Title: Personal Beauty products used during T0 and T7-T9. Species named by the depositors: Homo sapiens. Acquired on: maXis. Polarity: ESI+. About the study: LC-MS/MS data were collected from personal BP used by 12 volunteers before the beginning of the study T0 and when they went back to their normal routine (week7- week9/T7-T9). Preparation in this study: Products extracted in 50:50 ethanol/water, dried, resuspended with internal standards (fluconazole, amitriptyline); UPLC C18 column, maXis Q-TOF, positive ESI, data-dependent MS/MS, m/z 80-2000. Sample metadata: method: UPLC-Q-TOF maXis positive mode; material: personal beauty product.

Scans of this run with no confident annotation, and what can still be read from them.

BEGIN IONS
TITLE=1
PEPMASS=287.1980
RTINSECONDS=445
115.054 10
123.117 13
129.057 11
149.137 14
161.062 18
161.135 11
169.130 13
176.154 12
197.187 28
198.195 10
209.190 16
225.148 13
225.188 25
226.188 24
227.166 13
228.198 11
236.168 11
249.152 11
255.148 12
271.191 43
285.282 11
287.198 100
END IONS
Fragments with one fitting formula: 123.117 C9H15+, 115.054 C9H7+. Formula: undetermined. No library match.

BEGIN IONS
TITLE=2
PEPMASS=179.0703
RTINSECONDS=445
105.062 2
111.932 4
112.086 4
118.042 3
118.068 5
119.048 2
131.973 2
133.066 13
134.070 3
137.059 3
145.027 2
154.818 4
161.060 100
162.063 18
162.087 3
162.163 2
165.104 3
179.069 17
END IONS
Tentatively 4-Methoxycinnamic acid, COc1ccc(C=CC(=O)O)cc1 or a related isomer (C10H10O3, [M+H]+). This scan alone may not settle the call.
Peak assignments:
m/z 133.066 C9H9O+
m/z 161.060 C10H9O2+
m/z 179.069 C10H11O3+ (precursor)
Structure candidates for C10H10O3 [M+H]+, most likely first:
4-Methoxycinnamic acid, COc1ccc(C=CC(=O)O)cc1 32%
not listed 68%

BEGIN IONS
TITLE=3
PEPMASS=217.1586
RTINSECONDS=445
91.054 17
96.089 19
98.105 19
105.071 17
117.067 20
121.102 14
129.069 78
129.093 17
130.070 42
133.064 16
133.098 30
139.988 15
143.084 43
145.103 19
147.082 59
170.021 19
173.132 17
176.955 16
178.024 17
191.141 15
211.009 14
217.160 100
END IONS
Ion formula C15H21O+; adduct and structure open. Some main peaks are unassigned, so the spectrum may be mixed.

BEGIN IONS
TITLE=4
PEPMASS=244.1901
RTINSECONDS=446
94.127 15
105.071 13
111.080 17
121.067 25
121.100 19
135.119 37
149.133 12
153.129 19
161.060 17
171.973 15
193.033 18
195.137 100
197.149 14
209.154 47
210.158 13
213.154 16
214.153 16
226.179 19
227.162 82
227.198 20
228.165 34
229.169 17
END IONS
Tentatively Methyl dihydrojasmonate, CCCCCC1C(=O)CCC1CC(=O)OC (C13H22O3, [M+NH4]+).

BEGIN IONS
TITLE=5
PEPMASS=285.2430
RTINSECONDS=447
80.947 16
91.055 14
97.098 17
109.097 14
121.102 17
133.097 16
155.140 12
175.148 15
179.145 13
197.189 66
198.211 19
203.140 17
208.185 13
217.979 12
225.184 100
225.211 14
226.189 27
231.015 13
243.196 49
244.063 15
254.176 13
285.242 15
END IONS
Tentative composition C17H33O3+.

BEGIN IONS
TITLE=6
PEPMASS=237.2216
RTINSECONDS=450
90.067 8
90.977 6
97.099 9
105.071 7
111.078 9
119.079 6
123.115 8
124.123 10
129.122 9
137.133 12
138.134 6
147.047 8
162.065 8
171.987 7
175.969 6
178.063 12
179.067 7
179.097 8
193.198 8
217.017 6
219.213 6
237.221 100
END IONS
Tentative composition C16H29O+.

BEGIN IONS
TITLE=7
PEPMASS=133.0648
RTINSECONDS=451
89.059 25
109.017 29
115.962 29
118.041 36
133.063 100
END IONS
Tentative composition C9H9O+. May be an in-source fragment.

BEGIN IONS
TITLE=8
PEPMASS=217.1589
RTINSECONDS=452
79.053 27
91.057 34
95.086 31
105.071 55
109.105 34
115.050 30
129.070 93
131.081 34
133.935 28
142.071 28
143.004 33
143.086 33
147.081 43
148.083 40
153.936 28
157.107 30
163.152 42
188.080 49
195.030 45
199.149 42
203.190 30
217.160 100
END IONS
Ion formula C15H21O+; adduct and structure open. Some main peaks are unassigned, so the spectrum may be mixed.

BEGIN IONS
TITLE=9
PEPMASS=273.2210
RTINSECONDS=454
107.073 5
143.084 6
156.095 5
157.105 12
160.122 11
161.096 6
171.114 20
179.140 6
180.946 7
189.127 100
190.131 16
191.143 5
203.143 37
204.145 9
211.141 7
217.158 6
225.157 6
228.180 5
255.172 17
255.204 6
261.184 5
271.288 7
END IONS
Likely formula C19H28O ([M+H]+, ion C19H29O+).
Peak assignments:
m/z 143.084 C11H11+
m/z 161.096 C11H13O+
m/z 189.127 C13H17O+
m/z 191.143 C13H19O+
m/z 203.143 C14H19O+
m/z 217.158 C15H21O+

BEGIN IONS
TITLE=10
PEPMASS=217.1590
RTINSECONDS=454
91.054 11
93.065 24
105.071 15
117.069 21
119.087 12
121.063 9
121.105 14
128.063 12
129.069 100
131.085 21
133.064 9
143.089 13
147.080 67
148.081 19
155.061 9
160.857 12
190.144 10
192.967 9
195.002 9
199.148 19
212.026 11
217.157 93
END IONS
Likely alpha-hexylcinnamaldehyde, CCCCCCC(C=O)=Cc1ccccc1 (C15H20O, [M+H]+). Class: Cinnamaldehydes.
Peak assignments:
m/z 91.054 C7H7+ benzyl/tropylium
m/z 105.071 C8H9+
m/z 117.069 C9H9+
m/z 129.069 C10H9+
m/z 131.085 C10H11+
m/z 133.064 C9H9O+
m/z 147.080 C10H11O+
m/z 199.148 C15H19+
m/z 217.157 C15H21O+ (precursor)
Structure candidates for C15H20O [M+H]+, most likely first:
alpha-hexylcinnamaldehyde, CCCCCCC(C=O)=Cc1ccccc1 72%
not listed 28%

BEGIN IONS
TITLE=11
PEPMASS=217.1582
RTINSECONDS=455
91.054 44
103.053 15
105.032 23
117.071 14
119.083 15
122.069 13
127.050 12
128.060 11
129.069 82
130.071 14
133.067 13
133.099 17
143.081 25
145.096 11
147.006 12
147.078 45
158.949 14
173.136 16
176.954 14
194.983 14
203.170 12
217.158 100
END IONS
Tentative composition C15H21O+. Some main peaks are unassigned, so the spectrum may be mixed.

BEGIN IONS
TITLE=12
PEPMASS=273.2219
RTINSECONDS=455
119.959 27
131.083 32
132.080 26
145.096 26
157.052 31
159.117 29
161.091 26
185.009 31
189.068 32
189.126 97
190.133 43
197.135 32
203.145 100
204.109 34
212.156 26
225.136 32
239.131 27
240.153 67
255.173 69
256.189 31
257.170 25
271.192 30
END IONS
Ion formula C19H29O+; adduct and structure open. This scan alone may not settle the call. Some main peaks are unassigned, so the spectrum may be mixed.

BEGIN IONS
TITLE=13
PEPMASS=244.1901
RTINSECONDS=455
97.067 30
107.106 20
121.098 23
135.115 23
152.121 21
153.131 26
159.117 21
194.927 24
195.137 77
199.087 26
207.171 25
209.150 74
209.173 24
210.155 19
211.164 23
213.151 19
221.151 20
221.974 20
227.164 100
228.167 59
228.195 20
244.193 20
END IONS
Tentatively Methyl dihydrojasmonate, CCCCCC1C(=O)CCC1CC(=O)OC (C13H22O3, [M+NH4]+). Some main peaks are unassigned, so the spectrum may be mixed.

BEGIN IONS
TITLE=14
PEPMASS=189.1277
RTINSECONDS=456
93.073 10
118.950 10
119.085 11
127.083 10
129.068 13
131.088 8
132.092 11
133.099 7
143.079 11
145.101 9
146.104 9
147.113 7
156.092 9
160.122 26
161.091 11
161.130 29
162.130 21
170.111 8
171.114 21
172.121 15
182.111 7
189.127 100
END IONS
Tentative composition C13H17O+.

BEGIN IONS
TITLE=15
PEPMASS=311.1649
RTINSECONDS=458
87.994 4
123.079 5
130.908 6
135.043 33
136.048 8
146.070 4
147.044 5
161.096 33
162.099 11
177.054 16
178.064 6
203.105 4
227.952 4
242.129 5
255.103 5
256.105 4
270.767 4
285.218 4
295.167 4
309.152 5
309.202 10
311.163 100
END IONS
Likely Avobenzone, COc1ccc(C(=O)CC(=O)c2ccc(C(C)(C)C)cc2)cc1 or a close isomer (C20H22O3, [M+H]+). Class: Linear 1,3-diarylpropanoids.
Peak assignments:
m/z 123.079 C8H11O+
m/z 135.043 C8H7O2+
m/z 147.044 C9H7O2+
m/z 161.096 C11H13O+
m/z 177.054 C10H9O3+
m/z 203.105 C13H15O2+
m/z 255.103 C16H15O3+
m/z 311.163 C20H23O3+ (precursor)
Structure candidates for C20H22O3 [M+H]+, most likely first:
Avobenzone, COc1ccc(C(=O)CC(=O)c2ccc(C(C)(C)C)cc2)cc1 32%
1-(3-tert-butylphenyl)-3-(4-methoxyphenyl)propane-1,3-dione, COc1ccc(C(=O)CC(=O)c2cccc(C(C)(C)C)c2)cc1 8%
not listed 60%
